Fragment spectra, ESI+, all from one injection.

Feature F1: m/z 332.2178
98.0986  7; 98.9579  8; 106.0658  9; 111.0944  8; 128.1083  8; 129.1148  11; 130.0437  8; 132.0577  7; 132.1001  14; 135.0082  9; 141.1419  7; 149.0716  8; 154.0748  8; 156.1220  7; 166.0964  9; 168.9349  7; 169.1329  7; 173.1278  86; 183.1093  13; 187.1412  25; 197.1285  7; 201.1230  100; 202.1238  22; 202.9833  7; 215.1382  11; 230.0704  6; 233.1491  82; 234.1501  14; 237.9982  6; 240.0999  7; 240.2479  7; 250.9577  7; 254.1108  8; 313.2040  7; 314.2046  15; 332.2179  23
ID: Mass differences fit H2O to 314.2046. Candidate ion formulas, none certain: C15H30N3O5+ (80% of fragment height). If right, neutral C15H29N3O5, [M+H]+. Under C15H30N3O5+: fragments: 314.2046 C15H28N3O4+, 233.1491 C10H21N2O4+, 215.1382 C10H19N2O3+, 201.1230 C9H17N2O3+, 197.1285 C10H17N2O2+, 173.1278 C8H17N2O2+, 169.1329 C9H17N2O+, 166.0964 C8H12N3O+, 149.0716 C8H9N2O+, 132.1001 C6H14NO2+, 128.1083 C7H14NO+, 106.0658 C7H8N+. Observed at 3.0 min.

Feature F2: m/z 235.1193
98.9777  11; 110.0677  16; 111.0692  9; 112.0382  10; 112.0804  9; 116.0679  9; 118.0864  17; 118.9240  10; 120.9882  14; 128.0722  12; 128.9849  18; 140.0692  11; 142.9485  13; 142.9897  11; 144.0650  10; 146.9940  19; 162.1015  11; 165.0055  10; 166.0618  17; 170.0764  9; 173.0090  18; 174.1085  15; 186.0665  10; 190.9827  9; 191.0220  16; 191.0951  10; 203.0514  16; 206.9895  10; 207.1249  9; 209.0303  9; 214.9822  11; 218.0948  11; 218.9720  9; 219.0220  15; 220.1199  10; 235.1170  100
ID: Best ion formula, uncertain: C11H15N4O2+. A better scan would help confirm this. Observed at 0.4 min.

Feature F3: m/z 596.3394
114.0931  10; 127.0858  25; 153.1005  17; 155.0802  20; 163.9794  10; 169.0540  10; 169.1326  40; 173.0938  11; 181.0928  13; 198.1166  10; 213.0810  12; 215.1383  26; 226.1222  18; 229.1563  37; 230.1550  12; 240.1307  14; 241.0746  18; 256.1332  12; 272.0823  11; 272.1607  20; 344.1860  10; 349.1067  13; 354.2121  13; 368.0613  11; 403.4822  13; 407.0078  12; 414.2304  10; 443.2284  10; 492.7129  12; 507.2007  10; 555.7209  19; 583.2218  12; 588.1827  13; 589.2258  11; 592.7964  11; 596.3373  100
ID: Candidate ion formulas, none certain: C30H50N3O7S+ (78% of fragment height). Observed at 3.2 min.

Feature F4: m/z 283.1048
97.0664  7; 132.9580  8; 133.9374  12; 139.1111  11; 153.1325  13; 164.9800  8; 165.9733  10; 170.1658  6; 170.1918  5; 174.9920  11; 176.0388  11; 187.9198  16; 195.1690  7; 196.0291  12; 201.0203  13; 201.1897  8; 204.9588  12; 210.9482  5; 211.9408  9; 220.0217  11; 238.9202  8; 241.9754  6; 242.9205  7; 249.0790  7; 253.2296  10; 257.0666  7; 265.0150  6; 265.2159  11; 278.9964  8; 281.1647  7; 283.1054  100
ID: Best ion formula, uncertain: C14H16N2NaO3+. This ion alone may not settle the call. Observed at 2.0 min.

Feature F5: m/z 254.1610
95.0593  2; 98.0595  7 (C5H8NO+ loss of C6H12N4O); 98.9777  2; 99.0636  4; 111.0798  2; 122.0611  2; 122.0957  3; 125.0701  11 (C6H9N2O+ loss of C5H11N3O); 127.9979  2; 135.0245  2; 135.0653  2; 137.0486  2; 137.0719  2; 150.0944  2; 154.0736  3; 155.0825  8 (C7H11N2O2+ loss of C4H9N3); 158.0152  2; 165.0516  3; 167.0880  3; 167.1175  26 (C9H15N2O+ loss of C2H5N3O); 168.1224  4; 177.1034  2; 178.0222  2; 194.1272  12 (C10H16N3O+ loss of CH4N2O); 194.8467  2; 195.1121  77 (C10H15N2O2+ loss of CH5N3); 196.1174  12; 197.1200  2; 202.1076  2; 211.9148  2; 212.1338  5; 220.1310  2; 235.1058  2; 237.1315  3; 251.0934  2; 254.1602  100 (C11H20N5O2+ (precursor))
ID: Tentatively Verpacamide A, NC(N)=NCCCC1NC(=O)C2CCCN2C1=O or a related isomer (C11H19N5O2, [M+H]+). Class: Carboxylic acids and derivatives. A better scan would help confirm this. Observed at 0.6 min.
Candidates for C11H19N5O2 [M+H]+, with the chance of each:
Verpacamide A, NC(N)=NCCCC1NC(=O)C2CCCN2C1=O 59%
other 41%

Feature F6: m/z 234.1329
100.1180  5; 103.0369  6 (C4H7O3+ loss of C6H13NO2); 110.0721  10; 110.0960  5 (C7H12N+ loss of C3H8O5); 110.9790  6; 114.0569  10; 116.9572  5; 118.0477  5; 124.1122  7 (C8H14N+ loss of C2H6O5); 128.1079  10 (C7H14NO+ loss of C3H6O4); 129.1057  6; 130.0663  5 (C9H8N+ loss of CH12O5); 132.0658  5 (C5H10NO3+ loss of C5H10O2); 133.0107  6; 140.0398  5; 142.0465  8; 143.0349  7; 144.1034  15 (C7H14NO2+ loss of C3H6O3); 146.0593  10 (C9H8NO+ loss of CH12O4); 152.1048  6 (C9H14NO+ loss of CH6O4); 154.0871  5 (C8H12NO2+ loss of C2H8O3); 166.0578  6; 170.0464  5; 173.0859  6; 174.1118  22 (C8H16NO3+ loss of C2H4O2); 188.1271  100 (C9H18NO3+ loss of CH2O2); 189.1311  8; 193.9281  6; 198.1120  22 (C10H16NO3+ loss of 2 H2O); 199.1117  9; 204.0991  6; 214.0137  6; 216.1188  7; 220.1485  6; 232.0284  10; 234.1312  54 (C10H20NO5+ (precursor))
ID: The ion is C10H20NO5+. A better scan would help confirm this. Observed at 0.5 min.

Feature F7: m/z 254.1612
97.0752  5 (C5H9N2+ loss of C6H11N3O2); 98.0612  11 (C5H8NO+ loss of C6H12N4O); 99.0906  5 (C5H11N2+ loss of C6H9N3O2); 109.0648  6 (C7H9O+ loss of C4H11N5O); 112.0888  5; 116.0894  5; 125.0718  7 (C6H9N2O+ loss of C5H11N3O); 131.0009  5; 136.9321  6; 138.0966  5; 143.0826  5 (C6H11N2O2+ loss of C5H9N3); 147.0264  7; 148.0528  5; 155.0817  14 (C7H11N2O2+ loss of C4H9N3); 156.0872  5; 166.1320  5 (C9H16N3+ loss of C2H4N2O2); 167.1163  27; 173.9826  6; 177.1019  5 (C10H13N2O+ loss of CH7N3O); 181.0032  5; 181.1291  5; 194.1268  29 (C10H16N3O+ loss of CH4N2O); 195.1100  31; 196.1143  16; 199.0135  5; 199.9917  5; 200.0762  6; 202.1138  6; 216.0164  5; 219.0309  5; 220.0748  5; 220.1115  5; 236.9402  5; 237.1284  8; 239.0352  7; 254.1598  100 (C11H20N5O2+ (precursor))
ID: Tentatively Verpacamide A, NC(N)=NCCCC1NC(=O)C2CCCN2C1=O or a related isomer (C11H19N5O2, [M+H]+). Class: Carboxylic acids and derivatives. A better scan would help confirm this. Observed at 0.5 min.
Candidates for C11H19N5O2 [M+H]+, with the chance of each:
Verpacamide A, NC(N)=NCCCC1NC(=O)C2CCCN2C1=O 61%
other 39%

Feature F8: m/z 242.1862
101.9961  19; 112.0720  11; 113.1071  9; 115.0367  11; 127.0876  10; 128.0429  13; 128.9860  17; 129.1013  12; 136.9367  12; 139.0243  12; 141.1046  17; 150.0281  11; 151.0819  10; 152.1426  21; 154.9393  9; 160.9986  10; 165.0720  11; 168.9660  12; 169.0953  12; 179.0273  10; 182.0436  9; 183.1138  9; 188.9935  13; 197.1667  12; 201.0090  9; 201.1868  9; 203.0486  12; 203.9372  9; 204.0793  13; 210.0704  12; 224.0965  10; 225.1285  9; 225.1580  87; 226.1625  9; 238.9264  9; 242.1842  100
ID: Best ion formula, uncertain: C12H24N3O2+. A better scan would help confirm this. Observed at 0.9 min.

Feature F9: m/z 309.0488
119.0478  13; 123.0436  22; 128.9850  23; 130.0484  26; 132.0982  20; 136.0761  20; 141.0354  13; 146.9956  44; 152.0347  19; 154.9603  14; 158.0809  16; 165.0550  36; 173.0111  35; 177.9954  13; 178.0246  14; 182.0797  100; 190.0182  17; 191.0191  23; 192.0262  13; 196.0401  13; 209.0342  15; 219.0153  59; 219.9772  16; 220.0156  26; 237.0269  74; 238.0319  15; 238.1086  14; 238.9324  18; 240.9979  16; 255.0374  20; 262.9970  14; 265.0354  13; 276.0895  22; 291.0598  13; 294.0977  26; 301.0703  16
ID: Likely metal adduct ion. A better scan would help confirm this. Observed at 0.4 min.

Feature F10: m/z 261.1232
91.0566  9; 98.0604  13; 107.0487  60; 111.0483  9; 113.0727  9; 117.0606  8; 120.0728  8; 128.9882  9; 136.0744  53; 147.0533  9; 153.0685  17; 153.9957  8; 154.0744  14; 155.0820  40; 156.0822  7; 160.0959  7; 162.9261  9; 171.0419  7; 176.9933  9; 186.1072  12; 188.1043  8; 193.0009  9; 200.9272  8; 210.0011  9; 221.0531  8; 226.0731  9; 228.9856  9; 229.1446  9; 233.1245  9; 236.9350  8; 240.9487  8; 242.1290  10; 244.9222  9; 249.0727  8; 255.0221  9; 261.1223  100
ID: Tentatively cyclo(tyrosyl-prolyl), O=C1NC(Cc2ccc(O)cc2)C(=O)N2CCCC12 or a related isomer (C14H16N2O3, [M+H]+). Observed at 1.9 min.

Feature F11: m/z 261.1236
86.0640  3; 93.0712  2 (C7H9+ loss of C7H8N2O3); 96.0456  3 (C5H6NO+ loss of C9H11NO2); 103.0539  8 (C8H7+ loss of C6H10N2O3); 112.0404  3 (C5H6NO2+ loss of C9H11NO); 114.0187  3 (C4H4NO3+ loss of C10H13N); 114.0536  12 (C5H8NO2+ loss of C9H9NO); 116.0721  3 (C5H10NO2+ loss of C9H7NO); 118.0618  2; 120.0805  58 (C8H10N+ loss of C6H7NO3); 121.0830  5; 124.0635  3; 126.0414  3; 130.0664  3 (C9H8N+ loss of C5H9NO3); 131.0489  3 (C9H7O+ loss of C5H10N2O2); 135.1123  3; 136.0781  8; 141.0634  2; 151.0494  4 (C7H7N2O2+ loss of C7H10O); 157.0634  3 (C11H9O+ loss of C3H8N2O2); 158.0291  4; 163.0277  3; 169.0605  7 (C7H9N2O3+ loss of C7H8); 170.0676  27; 171.0833  6; 172.0741  2; 174.9894  4; 177.0542  4 (C10H9O3+ loss of C4H8N2); 188.1054  3 (C12H14NO+ loss of C2H3NO2); 189.1276  3 (C13H17O+ loss of CN2O2); 190.1197  5; 196.9776  3; 233.1270  6 (C13H17N2O2+ loss of CO); 240.0320  2; 245.0998  3; 261.1220  100 (C14H17N2O3+ (precursor))
ID: [M+H]+ of C14H16N2O3; best candidate, uncertain: cyclo(Phe-4-Hyp), O=C1C(Cc2ccccc2)N=C(O)C2CC(O)CN12. Class: Carboxylic acids and derivatives. Observed at 3.0 min.
Candidates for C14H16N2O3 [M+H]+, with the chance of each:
cyclo(Phe-4-Hyp), O=C1C(Cc2ccccc2)N=C(O)C2CC(O)CN12 52%
cyclo(-L-Phe-D-6-Hyp), O=C1C(Cc2ccccc2)N=C(O)C2(O)CCCN12 31%
other 17%

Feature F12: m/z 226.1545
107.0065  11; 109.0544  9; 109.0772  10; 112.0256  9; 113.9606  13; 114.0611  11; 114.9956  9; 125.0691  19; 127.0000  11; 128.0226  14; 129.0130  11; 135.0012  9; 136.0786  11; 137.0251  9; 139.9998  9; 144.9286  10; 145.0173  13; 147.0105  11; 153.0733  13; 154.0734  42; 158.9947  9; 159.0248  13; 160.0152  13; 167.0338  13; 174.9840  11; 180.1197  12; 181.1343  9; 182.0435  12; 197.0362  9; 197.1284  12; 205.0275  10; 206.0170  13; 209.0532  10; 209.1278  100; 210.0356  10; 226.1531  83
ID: The ion is C11H20N3O2+. A better scan would help confirm this. Observed at 0.4 min.

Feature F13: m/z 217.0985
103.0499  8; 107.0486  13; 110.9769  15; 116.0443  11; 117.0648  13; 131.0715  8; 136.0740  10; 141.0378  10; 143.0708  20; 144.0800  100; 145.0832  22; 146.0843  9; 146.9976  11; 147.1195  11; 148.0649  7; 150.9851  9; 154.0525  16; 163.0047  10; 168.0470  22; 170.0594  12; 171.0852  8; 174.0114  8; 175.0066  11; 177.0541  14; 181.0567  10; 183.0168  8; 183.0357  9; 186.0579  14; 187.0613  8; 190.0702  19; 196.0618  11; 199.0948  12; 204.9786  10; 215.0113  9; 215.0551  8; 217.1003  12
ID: Best ion formula, uncertain: C12H13N2O2+. A better scan would help confirm this. Observed at 2.1 min.

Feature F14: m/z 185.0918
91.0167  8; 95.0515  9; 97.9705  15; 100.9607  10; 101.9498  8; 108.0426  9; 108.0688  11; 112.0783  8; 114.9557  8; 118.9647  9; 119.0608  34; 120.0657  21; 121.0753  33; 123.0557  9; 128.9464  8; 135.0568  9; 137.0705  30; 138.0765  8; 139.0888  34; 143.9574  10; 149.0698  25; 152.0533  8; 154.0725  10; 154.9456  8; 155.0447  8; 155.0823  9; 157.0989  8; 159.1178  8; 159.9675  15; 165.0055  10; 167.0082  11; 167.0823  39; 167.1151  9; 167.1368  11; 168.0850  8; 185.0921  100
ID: Best ion formula, uncertain: C8H13N2O3+. Observed at 0.5 min.

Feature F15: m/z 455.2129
142.0845  3; 167.0801  6 (C8H11N2O2+); 169.1323  7 (C9H17N2O+); 181.0980  5 (C9H13N2O2+); 195.0758  12 (C9H11N2O3+); 198.9995  4; 213.0792  7; 215.1381  100 (C10H19N2O3+); 216.1408  5; 223.0312  3; 237.9553  5; 241.0841  7; 267.0958  4; 270.1587  3; 279.1095  3; 290.0233  4; 299.0985  4; 311.1716  3; 320.1205  4; 330.9318  3; 338.1265  14; 341.2339  3; 344.2487  4; 357.2087  3; 382.1721  4; 383.9287  4; 394.6760  4; 409.2049  5 (C19H29N4O6+ loss of CH2O2); 411.1739  3; 415.0328  3; 421.8269  4; 422.1175  3; 435.6688  4; 439.1276  4; 446.5446  4; 455.2112  11 (C20H31N4O8+ (precursor))
ID: Best ion formula, uncertain: C20H31N4O8+. A better scan would help confirm this. Observed at 2.6 min.
Candidates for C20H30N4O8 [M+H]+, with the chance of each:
CC(C)C(NC(=O)C1CCCN1C(=O)C(CCC(=O)O)NC(=O)C1CCC(=O)N1)C(=O)O (in silico) 12%
other 88%

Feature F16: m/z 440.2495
110.0221  13; 115.0756  14 (C6H11O2+); 125.0719  12 (C6H9N2O+); 153.0611  12; 155.0422  15; 167.0798  21; 180.0699  14; 184.1089  12; 203.9997  12; 212.1030  36 (C9H14N3O3+); 227.1360  18; 229.1535  83 (C11H21N2O3+); 231.1766  14 (C16H23O+); 233.8319  13; 253.0998  12; 264.1280  20 (C8H18N5O5+ loss of C12H16O); 291.0817  12; 300.1044  14; 309.1432  15 (C15H21N2O5+ loss of C5H13N3O); 311.1681  12 (C14H23N4O4+ loss of C6H11NO2); 319.1129  13; 325.1860  14 (C15H25N4O4+ loss of C5H9NO2); 326.1680  14 (C15H24N3O5+ loss of C5H10N2O); 328.0815  14; 342.0809  16; 343.2008  17; 345.6644  31; 353.2202  12; 354.0360  12; 354.1671  15 (C16H24N3O6+ loss of C4H10N2); 357.6777  13; 360.9862  16; 381.6898  12; 416.2459  15; 433.1828  12; 440.2440  100
ID: Likely formula C20H33N5O6 ([M+H]+, ion C20H34N5O6+). A better scan would help confirm this. Observed at 2.4 min.

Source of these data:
Sample origin: Streptococcus sp. C150
Acquired on: maXis
Material: biofilm extract
Project: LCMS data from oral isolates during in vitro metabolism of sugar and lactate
